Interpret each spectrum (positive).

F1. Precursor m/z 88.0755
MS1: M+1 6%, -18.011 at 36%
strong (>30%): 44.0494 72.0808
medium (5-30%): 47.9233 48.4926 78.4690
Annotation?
Likely formula C4H9NO ([M+H]+, ion C4H10NO+). Retention 13.5 min. Collision energy 50.
Chance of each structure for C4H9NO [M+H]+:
  Dimethylacetamide, CC(=O)N(C)C (0.18)
  Isobutyramide, CC(C)C(N)=O (0.05)
  Butyramide, CCCC(N)=O (0.04)
  something else (0.73)
Peaks:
  44.0494 C2H6N+ (loss of C2H4O)

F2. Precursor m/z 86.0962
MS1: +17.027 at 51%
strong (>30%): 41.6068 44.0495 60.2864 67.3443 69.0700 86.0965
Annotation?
Composition C5H12N+; not identified further. May be an in-source fragment. Retention 13.5 min. Collision energy 50.
Peaks:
  44.0495 C2H6N+ (loss of C3H6)
  69.0700 C5H9+ (loss of NH3)
  86.0965 C5H12N+ (precursor)

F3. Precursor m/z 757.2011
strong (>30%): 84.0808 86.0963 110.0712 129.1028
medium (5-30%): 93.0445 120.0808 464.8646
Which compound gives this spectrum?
Low-mass fragments fit 120.0808 C8H10N+, 110.0712 C5H8N3+, 93.0445 C5H5N2+, 86.0963 C5H12N+, 84.0808 C5H10N+. Commonly read as 120.0808 (phenylalanine immonium), 110.0712 (histidine immonium), 86.0963 (leucine or isoleucine immonium), though other structures fit. Candidate ion formulas, none certain: C23H42N4O22P+ (77% of fragment height). The spectrum may be mixed. Retention 13.5 min. Collision energy 50.

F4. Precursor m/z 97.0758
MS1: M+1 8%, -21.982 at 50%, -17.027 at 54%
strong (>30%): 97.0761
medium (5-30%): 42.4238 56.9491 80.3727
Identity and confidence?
Ion formula probably C5H9N2+. A better scan would help confirm this. Retention 13.5 min. Collision energy 50.

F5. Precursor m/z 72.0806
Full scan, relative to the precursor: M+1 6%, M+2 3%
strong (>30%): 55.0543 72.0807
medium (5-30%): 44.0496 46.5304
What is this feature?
Likely formula C4H9N ([M+H]+, ion C4H10N+). Retention 13.5 min. Collision energy 50.
Chance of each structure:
  Pyrrolidine, C1CCNC1 as [M+H]+ (0.22)
  1-aminobutan-2-ol, CCC(O)CN as [M+H-H2O]+ (0.03)
  something else (0.75)
Peaks:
  44.0496 C2H6N+ (loss of C2H4)
  55.0543 C4H7+ (loss of NH3)
  72.0807 C4H10N+ (precursor)

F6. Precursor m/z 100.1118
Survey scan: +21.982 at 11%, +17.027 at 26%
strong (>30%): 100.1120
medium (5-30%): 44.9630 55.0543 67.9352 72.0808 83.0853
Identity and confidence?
Likely formula C6H13N ([M+H]+, ion C6H14N+). Likely class: Organonitrogen compounds. Retention 13.5 min. Collision energy 50.
Chance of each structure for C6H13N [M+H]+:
  Cyclohexylamine, NC1CCCCC1 (0.18)
  Hexamethyleneimine, C1CCCNCC1 (0.07)
  1,2-dimethylcyclobutan-1-amine, CC1CCC1(C)N (0.06)
  something else (0.69)
Peaks:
  55.0543 C4H7+ (loss of C2H7N)
  72.0808 C4H10N+ (loss of C2H4)
  83.0853 C6H11+ (loss of NH3)
  100.1120 C6H14N+ (precursor)

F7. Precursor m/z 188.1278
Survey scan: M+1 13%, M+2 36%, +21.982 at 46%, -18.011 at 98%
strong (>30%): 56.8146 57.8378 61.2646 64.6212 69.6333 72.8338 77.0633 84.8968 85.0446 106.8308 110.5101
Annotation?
Composition C9H18NO3+; not identified further. A better scan would help confirm this. Some main peaks are unassigned, so the spectrum may be mixed. Retention 13.5 min. Collision energy 50.

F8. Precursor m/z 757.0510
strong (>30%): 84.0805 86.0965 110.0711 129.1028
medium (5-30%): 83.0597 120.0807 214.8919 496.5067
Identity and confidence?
Low-mass fragments fit 120.0807 C8H10N+, 110.0711 C5H8N3+, 86.0965 C5H12N+, 84.0805 C5H10N+. Commonly read as 120.0807 (phenylalanine immonium), 110.0711 (histidine immonium), 86.0965 (leucine or isoleucine immonium), though other structures fit. The spectrum may be mixed. Retention 13.5 min. Collision energy 50.

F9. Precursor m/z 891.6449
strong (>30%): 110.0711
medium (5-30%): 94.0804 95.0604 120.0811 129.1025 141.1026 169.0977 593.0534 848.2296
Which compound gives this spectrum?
Low-mass fragments fit 141.1026 C7H13N2O+, 129.1025 C6H13N2O+, 120.0811 C8H10N+, 110.0711 C5H8N3+, 95.0604 C5H7N2+. Commonly read as 120.0811 (phenylalanine immonium), 110.0711 (histidine immonium), though other structures fit. The spectrum may be mixed. Retention 13.5 min. Collision energy 50.

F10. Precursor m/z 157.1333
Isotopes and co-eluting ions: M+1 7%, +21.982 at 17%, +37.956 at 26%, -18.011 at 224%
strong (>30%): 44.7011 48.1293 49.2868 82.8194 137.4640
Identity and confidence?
Composition C8H17N2O+; not identified further. A better scan would help confirm this. Some main peaks are unassigned, so the spectrum may be mixed. Retention 13.5 min. Collision energy 50.

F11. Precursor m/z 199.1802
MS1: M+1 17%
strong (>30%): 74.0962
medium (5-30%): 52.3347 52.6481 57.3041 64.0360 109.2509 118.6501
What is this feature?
Composition C11H23N2O+; not identified further. A better scan would help confirm this. Some main peaks are unassigned, so the spectrum may be mixed. Retention 13.5 min. Collision energy 50.

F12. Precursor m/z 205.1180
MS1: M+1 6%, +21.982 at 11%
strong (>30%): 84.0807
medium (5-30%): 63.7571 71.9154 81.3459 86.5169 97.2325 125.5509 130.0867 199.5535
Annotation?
Composition C8H17N2O4+; not identified further. Likely class: Carboxylic acids and derivatives. Retention 13.5 min. Collision energy 50.
Chance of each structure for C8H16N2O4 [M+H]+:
  CML - carboxymethyl lysine, NC(CCCCNCC(=O)O)C(=O)O (0.43)
  something else (0.57)
Peaks:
  84.0807 C5H10N+ (loss of C3H7NO4)
  130.0867 C6H12NO2+ (loss of C2H5NO2)

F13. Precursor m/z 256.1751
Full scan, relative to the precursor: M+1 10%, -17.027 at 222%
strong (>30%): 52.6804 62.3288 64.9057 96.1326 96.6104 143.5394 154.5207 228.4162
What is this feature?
Composition C10H26NO6+; not identified further. This ion alone may not settle the call. Some main peaks are unassigned, so the spectrum may be mixed. Retention 13.5 min. Collision energy 50.

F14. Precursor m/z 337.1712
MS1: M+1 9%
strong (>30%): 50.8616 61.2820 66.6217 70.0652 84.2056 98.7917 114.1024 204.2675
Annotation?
Composition C12H25N4O7+; not identified further. A better scan would help confirm this. Some main peaks are unassigned, so the spectrum may be mixed. Retention 13.5 min. Collision energy 50.

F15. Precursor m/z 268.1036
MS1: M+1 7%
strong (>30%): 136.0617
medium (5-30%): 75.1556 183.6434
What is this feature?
Composition C10H14N5O4+; not identified further. A better scan would help confirm this. Retention 13.5 min. Collision energy 50.
Chance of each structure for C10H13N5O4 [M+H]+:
  2-(hydroxymethyl)-5-(2-imino-1H-purin-9-yl)oxolane-3,4-diol, N=c1nc2c(c[nH]1)ncn2C1OC(CO)C(O)C1O (0.14)
  Adenosine, Nc1ncnc2c1ncn2C1OC(CO)C(O)C1O (0.05)
  Nc1nncc2c1ncn2C1OC(CO)C(O)C1O (0.04)
  something else (0.77)
Peaks:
  136.0617 C5H6N5+ (loss of C5H8O4)

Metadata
Species: Homo sapiens (uninfected)
Instrument: Thermo Orbitrap Exploris 240
Material: red blood cells
Time: 8 h
Dose: 41 µM
Health: uninfected
This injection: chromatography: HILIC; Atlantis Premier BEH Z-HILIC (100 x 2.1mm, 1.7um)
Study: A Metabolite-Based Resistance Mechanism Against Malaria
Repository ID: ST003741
